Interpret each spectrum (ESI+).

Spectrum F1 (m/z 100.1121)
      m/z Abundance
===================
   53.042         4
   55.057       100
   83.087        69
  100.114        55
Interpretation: Ion formula C6H14N+; adduct and structure open. Retention 211 s.

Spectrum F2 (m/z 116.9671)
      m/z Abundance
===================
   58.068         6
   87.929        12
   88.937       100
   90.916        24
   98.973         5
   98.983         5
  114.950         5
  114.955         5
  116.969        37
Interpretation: Reads as inorganic or metal-containing ion. Confidence 0.80. Retention 216 s.

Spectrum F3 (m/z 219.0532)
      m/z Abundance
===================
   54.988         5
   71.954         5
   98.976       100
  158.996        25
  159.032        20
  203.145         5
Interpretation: Reads as metal adduct ion. Confidence 0.60. Retention 212 s.

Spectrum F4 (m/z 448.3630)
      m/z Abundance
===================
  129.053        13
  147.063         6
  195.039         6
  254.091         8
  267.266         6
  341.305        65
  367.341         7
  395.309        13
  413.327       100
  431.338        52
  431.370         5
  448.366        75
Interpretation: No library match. Tentative formulas, best first: C24H50NO6+ 0.80. Top candidate: [M+NH4]+ of C24H46O6. If C24H50NO6+: fragment formulas: 431.338 C24H47O6+, 413.327 C24H45O5+, 341.305 C21H41O3+. Precursor loses NH3 to 431.338, H2O + NH3 to 413.327. Retention 222 s.

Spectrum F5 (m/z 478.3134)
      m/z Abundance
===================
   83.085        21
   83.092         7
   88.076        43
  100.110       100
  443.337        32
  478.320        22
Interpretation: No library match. Formula: undetermined. By mass alone: 88.076 C4H10NO+, 83.085 C6H11+. Retention 223 s.

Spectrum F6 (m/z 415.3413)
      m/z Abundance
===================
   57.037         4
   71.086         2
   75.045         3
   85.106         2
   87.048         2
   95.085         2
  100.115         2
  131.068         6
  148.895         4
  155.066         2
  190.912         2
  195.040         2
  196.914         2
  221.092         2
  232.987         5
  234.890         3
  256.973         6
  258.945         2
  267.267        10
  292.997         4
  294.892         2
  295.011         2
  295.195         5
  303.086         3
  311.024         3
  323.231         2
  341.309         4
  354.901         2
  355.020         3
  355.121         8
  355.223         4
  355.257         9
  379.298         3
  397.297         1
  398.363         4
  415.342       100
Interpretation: Tentative composition C24H47O5+. A better scan would help confirm this. Retention 209 s.

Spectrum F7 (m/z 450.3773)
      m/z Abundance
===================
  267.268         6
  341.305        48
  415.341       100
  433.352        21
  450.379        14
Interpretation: [M+NH4]+ of C24H48O6; a weak lead is 3-(2,3-Dihydroxypropoxy)-2-hydroxypropyl stearate, CCCCCCCCCCCCCCCCCC(=O)OCC(O)COCC(O)CO or something close to it. Likely class: Glycerolipids. Confidence 0.65. Retention 210 s.
Ranked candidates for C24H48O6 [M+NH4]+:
  3-(2,3-Dihydroxypropoxy)-2-hydroxypropyl stearate, CCCCCCCCCCCCCCCCCC(=O)OCC(O)COCC(O)CO (0.65)
  CC(C)CCCCCCCCCCCCCCC(=O)OCC(O)COCC(O)CO (0.09)
  CCCCCCCCCCCCCCCCCC(=O)OC(CO)COCC(O)CO (0.04)
  [2-(2,3-dihydroxypropoxy)-3-hydroxypropyl] octadecanoate, CCCCCCCCCCCCCCCCCC(=O)OCC(CO)OCC(O)CO (0.04)
  not listed (0.18)
Peak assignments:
  341.305 = C21H41O3+
  415.341 = C24H47O5+ (H2O + NH3 lost)
  433.352 = C24H49O6+ (NH3 lost)
  450.379 = C24H52NO6+ (precursor)

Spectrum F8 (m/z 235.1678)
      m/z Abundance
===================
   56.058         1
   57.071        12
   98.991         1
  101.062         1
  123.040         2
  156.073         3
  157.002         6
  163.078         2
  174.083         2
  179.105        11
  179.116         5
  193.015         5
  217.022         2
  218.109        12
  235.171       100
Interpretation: Tentative composition C15H23O2+. A better scan would help confirm this. Retention 219 s.

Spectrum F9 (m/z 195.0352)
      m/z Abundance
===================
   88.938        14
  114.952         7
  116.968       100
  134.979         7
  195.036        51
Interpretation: Reads as inorganic or metal-containing ion. Confidence 0.80. Retention 212 s.

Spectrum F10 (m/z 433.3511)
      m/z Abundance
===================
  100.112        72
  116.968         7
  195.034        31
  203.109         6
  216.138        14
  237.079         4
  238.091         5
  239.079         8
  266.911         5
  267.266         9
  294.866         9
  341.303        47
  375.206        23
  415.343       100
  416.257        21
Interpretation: Ion formula C24H49O6+; adduct and structure open. A better scan would help confirm this. Retention 210 s.

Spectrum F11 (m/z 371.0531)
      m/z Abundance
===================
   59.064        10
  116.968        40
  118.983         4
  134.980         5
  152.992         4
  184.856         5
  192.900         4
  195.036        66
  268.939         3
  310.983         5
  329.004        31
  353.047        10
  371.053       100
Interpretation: Reads as metal adduct ion. Confidence 0.78. Retention 222 s.

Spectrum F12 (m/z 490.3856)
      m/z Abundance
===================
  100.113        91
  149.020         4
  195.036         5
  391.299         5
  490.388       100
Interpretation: Ion C30H52NO4+, likely [M+H]+ of C30H51NO4; structure open. Likely class: Steroids and steroid derivatives. Confidence 0.78. Retention 220 s.
Peak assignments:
  100.113 = C6H14N+
  391.299 = C28H39O+ (C2H13NO3 lost)
  490.388 = C30H52NO4+ (precursor)

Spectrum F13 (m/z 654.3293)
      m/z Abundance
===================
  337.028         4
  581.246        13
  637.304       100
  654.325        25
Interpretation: Tentatively CC(C)(C)c1ccc(OP2(=O)OCC3(CO2)COP(=O)(Oc2ccc(C(C)(C)C)cc2C(C)(C)C)OC3)c(C(C)(C)C)c1 (C33H50O8P2, [M+NH4]+). Confidence 0.62. Retention 215 s.
Ranked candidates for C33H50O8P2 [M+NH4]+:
  CC(C)(C)c1ccc(OP2(=O)OCC3(CO2)COP(=O)(Oc2ccc(C(C)(C)C)cc2C(C)(C)C)OC3)c(C(C)(C)C)c1 (0.62)
  not listed (0.38)
Peak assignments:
  581.246 = C29H43O8P2+ (C4H11N lost)
  637.304 = C33H51O8P2+ (NH3 lost)
  654.325 = C33H54NO8P2+ (precursor)

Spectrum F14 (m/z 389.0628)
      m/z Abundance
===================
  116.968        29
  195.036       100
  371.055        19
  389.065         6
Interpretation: Possibly a dimer of the ion at 195.036. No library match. Formula: undetermined. Precursor loses H2O to 371.055. Retention 222 s.

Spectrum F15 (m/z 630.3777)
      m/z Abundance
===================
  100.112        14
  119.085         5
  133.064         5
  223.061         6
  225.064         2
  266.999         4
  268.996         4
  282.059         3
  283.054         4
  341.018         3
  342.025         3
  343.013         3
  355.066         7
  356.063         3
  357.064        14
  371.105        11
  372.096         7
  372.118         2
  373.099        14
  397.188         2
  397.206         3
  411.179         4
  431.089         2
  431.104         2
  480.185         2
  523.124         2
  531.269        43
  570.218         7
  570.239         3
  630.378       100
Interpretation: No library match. Formula: undetermined. By mass alone: 119.085 C9H11+, 100.112 C6H14N+. Retention 221 s.

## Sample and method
Source: Mus musculus
Genotype: wild type
Time: 36 weeks of age
Method: QTOF positive mode
Material: sciatic nerve
Strain: BL6 (C57BL/6J)
Treatment: high-fat diet (54% kcal lard)
Project: Metabolomics Workbench ST000780 - GNPS - High fat diet and sciatic nerves functions
